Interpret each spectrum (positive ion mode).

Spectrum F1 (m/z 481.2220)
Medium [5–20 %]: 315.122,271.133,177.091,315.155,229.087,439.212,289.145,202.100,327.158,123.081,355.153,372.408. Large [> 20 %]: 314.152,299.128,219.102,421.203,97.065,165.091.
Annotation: Low-mass fragments fit 97.065 C6H9O+. Retention time: 5.6 min.

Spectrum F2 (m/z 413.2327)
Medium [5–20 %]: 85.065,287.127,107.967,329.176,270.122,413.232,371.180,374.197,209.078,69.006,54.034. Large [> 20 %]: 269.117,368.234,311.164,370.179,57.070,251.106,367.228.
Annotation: Ion C25H33O5+, likely [M+H]+ of C25H32O5; structure open. Retention time: 5.8 min.
Peak assignments: 413.232 = precursor; 370.179 = C22H26O5+•; 367.228 = C24H31O3+ (loss of CH2O2); 329.176 = C20H25O4+ (loss of C5H8O); 311.164 = C20H23O3+ (loss of C5H10O2); 269.117 = C17H17O3+ (loss of C8H16O2); 251.106 = C17H15O2+ (loss of C8H18O3); 85.065 = C5H9O+; 57.070 = C4H9+

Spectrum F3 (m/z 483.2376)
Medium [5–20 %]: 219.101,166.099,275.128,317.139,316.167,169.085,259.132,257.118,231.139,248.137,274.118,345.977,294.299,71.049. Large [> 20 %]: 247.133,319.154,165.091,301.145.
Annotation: Low-mass fragments fit 71.049 C4H7O+. Retention time: 6.2 min.

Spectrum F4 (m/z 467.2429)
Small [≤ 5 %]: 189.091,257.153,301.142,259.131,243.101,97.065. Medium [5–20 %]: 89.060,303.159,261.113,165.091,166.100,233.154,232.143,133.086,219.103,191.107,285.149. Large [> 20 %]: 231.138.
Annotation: Low-mass fragments fit 133.086 C6H13O3+, 89.060 C4H9O2+. Retention time: 6.5 min.

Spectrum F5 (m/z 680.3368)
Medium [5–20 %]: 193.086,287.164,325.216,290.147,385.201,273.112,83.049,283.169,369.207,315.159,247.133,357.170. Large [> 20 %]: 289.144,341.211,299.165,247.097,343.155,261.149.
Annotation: Low-mass fragments fit 83.049 C5H7O+. Candidate ion formulas, none certain: C45H46NO5+ (score 0.17, explains 96%); C37H50N3O7S+ (score 0.11, explains 100%). Retention time: 6.6 min.

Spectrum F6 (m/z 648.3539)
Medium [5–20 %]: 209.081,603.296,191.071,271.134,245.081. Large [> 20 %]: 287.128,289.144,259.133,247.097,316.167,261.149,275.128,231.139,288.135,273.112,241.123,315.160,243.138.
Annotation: Losses from the precursor: C2H7N to 603.296. Candidate ion formulas, none certain: C38H50NO8+ (score 0.58, explains 92%). If C38H50NO8+: main product ions: 603.296 C36H43O8+, 315.160 C19H23O4+, 289.144 C17H21O4+, 287.128 C17H19O4+, 275.128 C16H19O4+, 273.112 C16H17O4+, 271.134 C17H19O3+, 261.149 C16H21O3+, 259.133 C16H19O3+, 247.097 C14H15O4+, 245.081 C14H13O4+, 243.138 C16H19O2+, 241.123 C16H17O2+, 231.139 C15H19O2+, 209.081 C11H13O4+, 191.071 C11H11O3+. Retention time: 7.2 min.

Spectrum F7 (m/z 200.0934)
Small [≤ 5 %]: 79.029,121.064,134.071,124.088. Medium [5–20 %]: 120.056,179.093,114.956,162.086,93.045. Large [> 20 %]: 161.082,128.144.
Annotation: Candidate ion formulas, none certain: C10H10N5+ (score 0.86, explains 60%). If C10H10N5+: peaks explained: 161.082 C8H9N4+, 120.056 C6H6N3+, 93.045 C5H5N2+, 79.029 C4H3N2+. Retention time: 9.0 min.

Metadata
Organism or sample type: Homo sapiens
Acquired on: Q Exactive
Treatment: peroxymonosulfate bleaching
Material: tooth crown (enamel and dentin)
Method: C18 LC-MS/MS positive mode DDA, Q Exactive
Study: phase 3 300 human teeth samples
Keywords: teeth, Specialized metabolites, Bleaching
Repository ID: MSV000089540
